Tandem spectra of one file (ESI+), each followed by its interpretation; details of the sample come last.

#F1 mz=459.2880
(116.070,63) [C5H10NO2+] / (160.096,130) [C7H14NO3+] / (204.126,177) / (220.156,66) / (248.146,337) [C18H18N+] / (292.174,174) / (336.203,122) / (414.267,126) [C18H40NO9+ (CH3NO lost)] / (415.270,51) / (424.250,90) [C19H38NO9+ (H2O + NH3 lost)] / (425.255,51) / (442.263,999) [C19H40NO10+ (NH3 lost)] / (443.270,184) / (445.265,71).
Interpretation: Ion formula probably C19H43N2O10+. Another ion of the same compound would help confirm this. Confidence 0.50. Eluted at 151 s.

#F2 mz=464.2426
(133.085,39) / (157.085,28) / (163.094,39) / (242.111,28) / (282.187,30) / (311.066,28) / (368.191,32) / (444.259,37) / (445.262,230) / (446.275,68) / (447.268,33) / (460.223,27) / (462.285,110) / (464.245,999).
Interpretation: Ion formula probably C19H39NNaO10+. Another ion of the same compound would help confirm this. Eluted at 149 s.

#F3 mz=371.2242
(89.060,188) [C4H9O2+] / (133.086,339) [C6H13O3+] / (161.089,77) / (177.113,451) [C8H17O4+ (C8H18O5 lost)] / (178.115,175) / (203.069,164) / (221.144,107) / (222.147,104) / (249.142,84) / (265.164,127) [C12H25O6+ (C4H10O3 lost)] / (294.196,67) / (327.198,161) [C14H31O8+ (C2H4O lost)] / (353.222,59) / (371.230,999) [C16H35O9+ precursor].
Interpretation: Ion formula probably C16H35O9+. Confidence 0.70. Eluted at 144 s.

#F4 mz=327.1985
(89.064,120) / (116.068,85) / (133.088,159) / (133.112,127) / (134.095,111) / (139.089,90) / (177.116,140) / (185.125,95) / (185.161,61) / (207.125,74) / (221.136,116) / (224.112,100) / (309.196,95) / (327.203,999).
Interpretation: Ion formula C14H31O8+; adduct and structure open. This scan alone may not settle the call. Eluted at 134 s.

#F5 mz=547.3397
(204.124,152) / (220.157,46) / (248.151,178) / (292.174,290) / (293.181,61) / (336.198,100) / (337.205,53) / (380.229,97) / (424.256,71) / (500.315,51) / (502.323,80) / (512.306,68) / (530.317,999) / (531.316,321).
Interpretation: Precursor loses NH3 to 530.317. Candidate ion formulas, none certain: C30H47N2O7+, score 0.10. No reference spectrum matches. Eluted at 164 s.

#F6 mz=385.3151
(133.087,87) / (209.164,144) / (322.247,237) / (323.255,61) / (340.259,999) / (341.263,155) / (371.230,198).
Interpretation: Precursor loses C2H7N to 340.259. Candidate ion formulas, none certain: C20H41N4O3+, score 0.14. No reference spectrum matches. Eluted at 147 s.

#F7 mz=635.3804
(89.060,227) [C4H9O2+ from *CCOCCO] / (91.078,51) / (133.085,148) [C6H13O3+ from *CCOCCOCCO] / (134.090,47) / (177.113,339) [C8H17O4+ from *CCOCCOCCOCCO] / (178.117,64) / (221.139,85) [C10H21O5+ from *CCOCCOCCOCCOCCO] / (309.192,94) [C14H29O7+ from *CCOCCOCCOCCOCCOCCOCCO] / (327.206,75) / (353.214,49) [C16H33O8+ from *CCOCCOCCOCCOCCOCCOCCOCCO] / (397.243,48) [C18H37O9+ from *CCOCCOCCOCCOCCOCCOCCOCCOCCO] / (591.358,84) [C26H55O14+ (C2H4O lost)] / (617.363,56) / (635.385,999) [C28H59O15+ precursor].
Interpretation: Likely HO-PEG14-OH, OCCOCCOCCOCCOCCOCCOCCOCCOCCOCCOCCOCCOCCOCCO (C28H58O15, [M+H]+). Confidence 0.79. Eluted at 181 s.
Possible structures for C28H58O15 [M+H]+ (probability): HO-PEG14-OH, OCCOCCOCCOCCOCCOCCOCCOCCOCCOCCOCCOCCOCCOCCO 0.79 | not listed 0.21

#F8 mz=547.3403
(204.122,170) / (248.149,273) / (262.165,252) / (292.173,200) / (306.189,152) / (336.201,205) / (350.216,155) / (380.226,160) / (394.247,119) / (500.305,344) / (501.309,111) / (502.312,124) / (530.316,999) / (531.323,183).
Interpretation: Precursor loses NH3 to 530.316. Candidate ion formulas, none certain: C30H47N2O7+, score 0.12. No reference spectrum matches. Eluted at 161 s.

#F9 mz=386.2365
(89.059,145) / (102.053,108) [C4H8NO2+] / (175.096,114) / (207.134,108) [C11H20NaO2+ (C9H13N3O lost)] / (230.127,108) / (240.143,132) / (253.127,125) / (295.172,104) / (341.179,659) [C18H26N2NaO3+ (C2H7N lost)] / (342.195,125) / (344.174,117) / (364.016,106) / (384.184,106) / (386.239,999) [C20H33N3NaO3+ precursor].
Interpretation: Ion formula probably C20H33N3NaO3+. This scan alone may not settle the call. Confidence 0.58. Eluted at 133 s.

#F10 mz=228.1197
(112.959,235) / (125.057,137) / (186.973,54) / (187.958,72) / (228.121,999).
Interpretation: Ion formula C9H19NNaO4+; adduct and structure open. Another ion of the same compound would help confirm this. Eluted at 151 s.

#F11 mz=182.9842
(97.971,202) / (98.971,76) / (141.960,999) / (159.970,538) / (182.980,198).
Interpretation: Reads as inorganic or metal-containing ion. Confidence 0.80. Eluted at 151 s.

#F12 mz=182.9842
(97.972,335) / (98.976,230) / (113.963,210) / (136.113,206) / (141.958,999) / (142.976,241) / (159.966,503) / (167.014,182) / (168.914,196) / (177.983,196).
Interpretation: Reads as inorganic or metal-containing ion. Confidence 0.80. Eluted at 194 s.

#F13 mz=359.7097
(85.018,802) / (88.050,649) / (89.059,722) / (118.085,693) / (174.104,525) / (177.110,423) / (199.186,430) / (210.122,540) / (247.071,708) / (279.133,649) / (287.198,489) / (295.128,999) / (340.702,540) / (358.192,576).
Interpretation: Low-mass fragments fit 118.085 C5H12NO2+, 89.059 C4H9O2+. No confident formula. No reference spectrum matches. Eluted at 186 s.

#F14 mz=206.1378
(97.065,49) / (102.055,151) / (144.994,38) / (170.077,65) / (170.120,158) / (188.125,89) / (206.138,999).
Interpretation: Ion formula C9H20NO4+; adduct and structure open. This scan alone may not settle the call. Eluted at 170 s.

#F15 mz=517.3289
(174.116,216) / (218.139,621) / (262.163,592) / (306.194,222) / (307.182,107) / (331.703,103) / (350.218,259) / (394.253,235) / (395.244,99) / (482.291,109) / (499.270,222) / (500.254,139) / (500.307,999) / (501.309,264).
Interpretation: Precursor loses H2O + NH3 to 482.291. No confident formula. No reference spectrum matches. Eluted at 160 s.

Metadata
Sample origin: Homo sapiens
Instrument: maXis
Preparation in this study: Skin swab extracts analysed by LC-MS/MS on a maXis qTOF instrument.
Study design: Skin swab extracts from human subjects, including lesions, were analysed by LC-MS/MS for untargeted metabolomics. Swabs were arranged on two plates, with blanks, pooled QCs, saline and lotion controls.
Material: skin swab extract
Data set: skin swabs
